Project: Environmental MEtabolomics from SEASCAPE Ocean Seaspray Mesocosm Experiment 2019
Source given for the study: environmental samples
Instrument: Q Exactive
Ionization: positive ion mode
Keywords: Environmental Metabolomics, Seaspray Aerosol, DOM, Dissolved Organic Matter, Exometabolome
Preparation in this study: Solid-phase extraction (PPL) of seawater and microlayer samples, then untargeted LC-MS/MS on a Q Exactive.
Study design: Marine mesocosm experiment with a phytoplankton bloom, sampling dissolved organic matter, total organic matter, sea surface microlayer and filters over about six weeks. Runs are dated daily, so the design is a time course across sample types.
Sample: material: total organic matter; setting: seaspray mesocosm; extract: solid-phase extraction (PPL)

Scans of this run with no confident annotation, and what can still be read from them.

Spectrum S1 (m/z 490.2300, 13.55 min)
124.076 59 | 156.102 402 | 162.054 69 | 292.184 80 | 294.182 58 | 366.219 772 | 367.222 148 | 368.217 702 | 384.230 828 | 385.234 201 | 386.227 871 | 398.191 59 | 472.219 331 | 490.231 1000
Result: Neutral losses: H2O to 472.219. Fragments with one fitting formula: 156.102 C8H14NO2+. No formula scored well. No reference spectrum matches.

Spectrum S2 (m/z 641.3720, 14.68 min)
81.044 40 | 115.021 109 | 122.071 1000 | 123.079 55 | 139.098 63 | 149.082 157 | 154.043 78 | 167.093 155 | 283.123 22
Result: Fragments with one fitting formula: 167.093 C7H11N4O+, 149.082 C7H9N4+, 139.098 C6H11N4+, 122.071 C6H8N3+. No formula scored well. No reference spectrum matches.

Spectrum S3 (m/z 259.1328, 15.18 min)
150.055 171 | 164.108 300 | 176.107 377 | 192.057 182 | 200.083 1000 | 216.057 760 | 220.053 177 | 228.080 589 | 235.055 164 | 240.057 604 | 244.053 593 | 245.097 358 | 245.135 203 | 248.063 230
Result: Tentative composition C16H19O3+. Possibly formed in the source.
